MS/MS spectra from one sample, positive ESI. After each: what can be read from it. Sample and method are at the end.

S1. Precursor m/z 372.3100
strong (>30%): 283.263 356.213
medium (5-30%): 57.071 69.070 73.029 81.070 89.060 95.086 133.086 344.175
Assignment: Tentative composition C21H42NO4+. RT = 9.9 min.
Assigned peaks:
- m/z 57.071 C4H9+
- m/z 69.070 C5H9+
- m/z 73.029 C3H5O2+
- m/z 81.070 C6H9+
- m/z 95.086 C7H11+
- m/z 283.263 C18H35O2+ (loss of C3H7NO2)

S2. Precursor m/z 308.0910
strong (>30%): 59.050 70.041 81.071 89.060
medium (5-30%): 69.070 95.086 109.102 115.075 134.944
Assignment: Fragments with one fitting formula: 109.102 C8H13+, 95.086 C7H11+, 89.060 C4H9O2+, 81.071 C6H9+, 69.070 C5H9+, 59.050 C3H7O+. Commonly read as 89.060 (polyethylene glycol unit), though other structures fit. Candidate ion formulas, none certain: C18H14NO4+ (90% of fragment height); C10H18N3O6S+ (90% of fragment height). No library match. RT = 9.9 min

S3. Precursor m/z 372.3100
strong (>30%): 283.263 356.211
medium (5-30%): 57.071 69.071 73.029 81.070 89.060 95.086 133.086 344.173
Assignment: Tentative composition C21H42NO4+. This scan alone may not settle the call. RT = 9.9 min.
Assigned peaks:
- m/z 57.071 C4H9+
- m/z 69.071 C5H9+
- m/z 73.029 C3H5O2+
- m/z 81.070 C6H9+
- m/z 95.086 C7H11+
- m/z 283.263 C18H35O2+ (loss of C3H7NO2)

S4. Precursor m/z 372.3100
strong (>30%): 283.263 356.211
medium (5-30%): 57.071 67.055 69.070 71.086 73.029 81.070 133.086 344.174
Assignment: Tentative composition C21H42NO4+. This scan alone may not settle the call. RT = 9.9 min.
Assigned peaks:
- m/z 57.071 C4H9+
- m/z 67.055 C5H7+
- m/z 69.070 C5H9+
- m/z 71.086 C5H11+
- m/z 73.029 C3H5O2+
- m/z 81.070 C6H9+
- m/z 283.263 C18H35O2+ (loss of C3H7NO2)

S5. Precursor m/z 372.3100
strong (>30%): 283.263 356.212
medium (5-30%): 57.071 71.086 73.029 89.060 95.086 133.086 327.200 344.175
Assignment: Tentative composition C21H42NO4+. This spectrum alone may not be enough to confirm it. RT = 9.9 min.
Assigned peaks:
- m/z 57.071 C4H9+
- m/z 71.086 C5H11+
- m/z 73.029 C3H5O2+
- m/z 95.086 C7H11+
- m/z 283.263 C18H35O2+ (loss of C3H7NO2)

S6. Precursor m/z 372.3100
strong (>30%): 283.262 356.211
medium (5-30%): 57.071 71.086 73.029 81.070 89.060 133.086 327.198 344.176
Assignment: Tentative composition C21H42NO4+. This spectrum alone may not be enough to confirm it. RT = 10.0 min.
Assigned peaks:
- m/z 57.071 C4H9+
- m/z 71.086 C5H11+
- m/z 73.029 C3H5O2+
- m/z 81.070 C6H9+
- m/z 283.262 C18H35O2+ (loss of C3H7NO2)

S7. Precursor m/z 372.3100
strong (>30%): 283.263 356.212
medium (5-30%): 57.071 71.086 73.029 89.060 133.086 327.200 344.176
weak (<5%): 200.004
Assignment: Tentative composition C21H42NO4+. This spectrum alone may not be enough to confirm it. RT = 10.0 min.
Assigned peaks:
- m/z 57.071 C4H9+
- m/z 71.086 C5H11+
- m/z 73.029 C3H5O2+
- m/z 283.263 C18H35O2+ (loss of C3H7NO2)

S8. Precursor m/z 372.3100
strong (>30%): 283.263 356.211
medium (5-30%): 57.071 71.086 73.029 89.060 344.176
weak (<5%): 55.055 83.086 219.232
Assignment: Tentative composition C21H42NO4+. This spectrum alone may not be enough to confirm it. RT = 10.0 min.
Assigned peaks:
- m/z 57.071 C4H9+
- m/z 71.086 C5H11+
- m/z 73.029 C3H5O2+
- m/z 83.086 C6H11+
- m/z 283.263 C18H35O2+ (loss of C3H7NO2)

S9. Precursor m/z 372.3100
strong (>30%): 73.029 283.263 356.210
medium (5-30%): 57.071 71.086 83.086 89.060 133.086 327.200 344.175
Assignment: Tentative composition C21H42NO4+. This spectrum alone may not be enough to confirm it. RT = 10.0 min.
Assigned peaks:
- m/z 57.071 C4H9+
- m/z 71.086 C5H11+
- m/z 73.029 C3H5O2+
- m/z 83.086 C6H11+
- m/z 283.263 C18H35O2+ (loss of C3H7NO2)

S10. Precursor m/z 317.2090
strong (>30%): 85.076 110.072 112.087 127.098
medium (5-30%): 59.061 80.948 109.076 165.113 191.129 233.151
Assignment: Fragments with one fitting formula: 109.076 C6H9N2+, 85.076 C4H9N2+, 59.061 C2H7N2+. Candidate ion formulas, none certain: C16H25N6O+ (92% of fragment height). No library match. RT = 10.0 min

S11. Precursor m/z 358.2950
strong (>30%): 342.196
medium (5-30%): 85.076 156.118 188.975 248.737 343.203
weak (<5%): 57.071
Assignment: Tentative composition C20H40NO4+. RT = 10.0 min

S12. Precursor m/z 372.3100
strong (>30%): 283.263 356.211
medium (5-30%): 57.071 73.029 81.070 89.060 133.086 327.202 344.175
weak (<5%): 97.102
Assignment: Tentative composition C21H42NO4+. This spectrum alone may not be enough to confirm it. RT = 10.0 min.
Assigned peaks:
- m/z 57.071 C4H9+
- m/z 73.029 C3H5O2+
- m/z 81.070 C6H9+
- m/z 97.102 C7H13+
- m/z 283.263 C18H35O2+ (loss of C3H7NO2)

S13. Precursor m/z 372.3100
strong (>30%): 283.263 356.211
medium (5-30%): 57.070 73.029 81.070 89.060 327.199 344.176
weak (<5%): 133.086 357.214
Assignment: Tentative composition C21H42NO4+. This spectrum alone may not be enough to confirm it. RT = 10.1 min.
Assigned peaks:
- m/z 57.070 C4H9+
- m/z 73.029 C3H5O2+
- m/z 81.070 C6H9+
- m/z 283.263 C18H35O2+ (loss of C3H7NO2)

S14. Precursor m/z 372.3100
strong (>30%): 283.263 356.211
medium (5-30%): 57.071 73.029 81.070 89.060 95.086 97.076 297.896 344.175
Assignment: Tentative composition C21H42NO4+. This spectrum alone may not be enough to confirm it. RT = 10.1 min.
Assigned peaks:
- m/z 57.071 C4H9+
- m/z 73.029 C3H5O2+
- m/z 81.070 C6H9+
- m/z 95.086 C7H11+
- m/z 283.263 C18H35O2+ (loss of C3H7NO2)

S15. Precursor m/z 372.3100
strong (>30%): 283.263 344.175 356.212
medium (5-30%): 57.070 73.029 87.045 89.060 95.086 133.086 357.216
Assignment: Tentative composition C21H42NO4+. This spectrum alone may not be enough to confirm it. RT = 10.1 min.
Assigned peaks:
- m/z 57.070 C4H9+
- m/z 73.029 C3H5O2+
- m/z 87.045 C4H7O2+
- m/z 95.086 C7H11+
- m/z 283.263 C18H35O2+ (loss of C3H7NO2)

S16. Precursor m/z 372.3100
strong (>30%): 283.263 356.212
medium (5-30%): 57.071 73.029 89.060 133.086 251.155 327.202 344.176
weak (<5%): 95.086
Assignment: Tentative composition C21H42NO4+. This spectrum alone may not be enough to confirm it. RT = 10.1 min.
Assigned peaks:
- m/z 57.071 C4H9+
- m/z 73.029 C3H5O2+
- m/z 95.086 C7H11+
- m/z 283.263 C18H35O2+ (loss of C3H7NO2)

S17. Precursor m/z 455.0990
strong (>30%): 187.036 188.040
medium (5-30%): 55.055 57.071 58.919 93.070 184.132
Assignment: Fragments with one fitting formula: 93.070 C7H9+, 57.071 C4H9+, 55.055 C4H7+. Formula: undetermined. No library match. RT = 10.1 min

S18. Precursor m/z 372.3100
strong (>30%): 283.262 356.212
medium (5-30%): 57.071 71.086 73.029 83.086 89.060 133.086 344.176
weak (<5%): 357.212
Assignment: Tentative composition C21H42NO4+. This spectrum alone may not be enough to confirm it. RT = 10.1 min.
Assigned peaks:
- m/z 57.071 C4H9+
- m/z 71.086 C5H11+
- m/z 73.029 C3H5O2+
- m/z 83.086 C6H11+
- m/z 283.262 C18H35O2+ (loss of C3H7NO2)

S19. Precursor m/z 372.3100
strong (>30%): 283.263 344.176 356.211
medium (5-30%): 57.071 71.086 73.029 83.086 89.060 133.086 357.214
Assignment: Tentative composition C21H42NO4+. This spectrum alone may not be enough to confirm it. RT = 10.2 min.
Assigned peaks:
- m/z 57.071 C4H9+
- m/z 71.086 C5H11+
- m/z 73.029 C3H5O2+
- m/z 83.086 C6H11+
- m/z 283.263 C18H35O2+ (loss of C3H7NO2)

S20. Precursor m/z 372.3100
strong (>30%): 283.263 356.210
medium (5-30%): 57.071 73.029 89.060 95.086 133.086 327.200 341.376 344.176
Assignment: Tentative composition C21H42NO4+. This spectrum alone may not be enough to confirm it. RT = 10.2 min.
Assigned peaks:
- m/z 57.071 C4H9+
- m/z 73.029 C3H5O2+
- m/z 95.086 C7H11+
- m/z 283.263 C18H35O2+ (loss of C3H7NO2)

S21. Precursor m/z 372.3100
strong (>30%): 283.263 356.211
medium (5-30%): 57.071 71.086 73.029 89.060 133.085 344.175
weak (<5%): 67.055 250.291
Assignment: Tentative composition C21H42NO4+. This spectrum alone may not be enough to confirm it. RT = 10.2 min.
Assigned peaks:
- m/z 57.071 C4H9+
- m/z 67.055 C5H7+
- m/z 71.086 C5H11+
- m/z 73.029 C3H5O2+
- m/z 283.263 C18H35O2+ (loss of C3H7NO2)

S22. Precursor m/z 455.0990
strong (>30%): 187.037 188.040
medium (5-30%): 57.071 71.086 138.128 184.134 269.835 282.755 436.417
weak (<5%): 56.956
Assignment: Fragments with one fitting formula: 71.086 C5H11+, 57.071 C4H9+. Formula: undetermined. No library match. RT = 10.2 min

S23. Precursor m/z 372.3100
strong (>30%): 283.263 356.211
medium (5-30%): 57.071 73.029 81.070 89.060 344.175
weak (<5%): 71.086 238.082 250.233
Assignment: Tentative composition C21H42NO4+. This spectrum alone may not be enough to confirm it. RT = 10.2 min.
Assigned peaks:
- m/z 57.071 C4H9+
- m/z 71.086 C5H11+
- m/z 73.029 C3H5O2+
- m/z 81.070 C6H9+
- m/z 283.263 C18H35O2+ (loss of C3H7NO2)

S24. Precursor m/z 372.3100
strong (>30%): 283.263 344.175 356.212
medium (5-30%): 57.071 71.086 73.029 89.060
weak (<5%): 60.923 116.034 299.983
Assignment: Tentative composition C21H42NO4+. This spectrum alone may not be enough to confirm it. RT = 10.2 min.
Assigned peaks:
- m/z 57.071 C4H9+
- m/z 71.086 C5H11+
- m/z 73.029 C3H5O2+
- m/z 116.034 C4H6NO3+
- m/z 283.263 C18H35O2+ (loss of C3H7NO2)

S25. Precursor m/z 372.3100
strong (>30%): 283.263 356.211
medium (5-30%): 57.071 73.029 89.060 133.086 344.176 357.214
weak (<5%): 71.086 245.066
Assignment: Tentative composition C21H42NO4+. This spectrum alone may not be enough to confirm it. RT = 10.3 min.
Assigned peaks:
- m/z 57.071 C4H9+
- m/z 71.086 C5H11+
- m/z 73.029 C3H5O2+
- m/z 283.263 C18H35O2+ (loss of C3H7NO2)

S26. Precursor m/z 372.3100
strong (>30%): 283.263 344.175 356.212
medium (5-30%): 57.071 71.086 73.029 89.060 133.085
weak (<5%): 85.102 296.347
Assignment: Tentative composition C21H42NO4+. This spectrum alone may not be enough to confirm it. RT = 10.3 min.
Assigned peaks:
- m/z 57.071 C4H9+
- m/z 71.086 C5H11+
- m/z 73.029 C3H5O2+
- m/z 85.102 C6H13+
- m/z 283.263 C18H35O2+ (loss of C3H7NO2)

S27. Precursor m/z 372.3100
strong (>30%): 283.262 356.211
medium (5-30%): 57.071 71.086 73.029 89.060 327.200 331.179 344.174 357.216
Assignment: Tentative composition C21H42NO4+. This scan alone may not settle the call. RT = 10.3 min.
Assigned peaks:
- m/z 57.071 C4H9+
- m/z 71.086 C5H11+
- m/z 73.029 C3H5O2+
- m/z 283.262 C18H35O2+ (loss of C3H7NO2)

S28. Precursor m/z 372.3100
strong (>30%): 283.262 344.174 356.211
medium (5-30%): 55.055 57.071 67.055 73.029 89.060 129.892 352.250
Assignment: Tentative composition C21H42NO4+. This scan alone may not settle the call. RT = 10.3 min.
Assigned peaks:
- m/z 55.055 C4H7+
- m/z 57.071 C4H9+
- m/z 67.055 C5H7+
- m/z 73.029 C3H5O2+
- m/z 283.262 C18H35O2+ (loss of C3H7NO2)

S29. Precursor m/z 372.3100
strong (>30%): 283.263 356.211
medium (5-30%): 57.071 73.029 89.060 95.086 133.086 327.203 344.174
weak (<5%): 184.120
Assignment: Tentative composition C21H42NO4+. This scan alone may not settle the call. RT = 10.3 min.
Assigned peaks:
- m/z 57.071 C4H9+
- m/z 73.029 C3H5O2+
- m/z 95.086 C7H11+
- m/z 283.263 C18H35O2+ (loss of C3H7NO2)

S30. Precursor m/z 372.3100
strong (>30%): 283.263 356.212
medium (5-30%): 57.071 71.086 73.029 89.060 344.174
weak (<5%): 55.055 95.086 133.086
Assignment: Tentative composition C21H42NO4+. This scan alone may not settle the call. RT = 10.4 min.
Assigned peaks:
- m/z 55.055 C4H7+
- m/z 57.071 C4H9+
- m/z 71.086 C5H11+
- m/z 73.029 C3H5O2+
- m/z 95.086 C7H11+
- m/z 283.263 C18H35O2+ (loss of C3H7NO2)

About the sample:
Acquired on: Q Exactive
Preparation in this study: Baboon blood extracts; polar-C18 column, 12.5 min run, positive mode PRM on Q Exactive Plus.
Study design: Targeted PRM metabolomics of blood from baboons, some infected with Trypanosoma cruzi (Chagas disease), sampled at several time points after infection. Runs include blanks, pooled QCs and a standard mix.
This injection: method: polar-C18, positive PRM, Q Exactive Plus; run type: pooled QC
Title: Massive UTEP BB Pos PRM 04192019
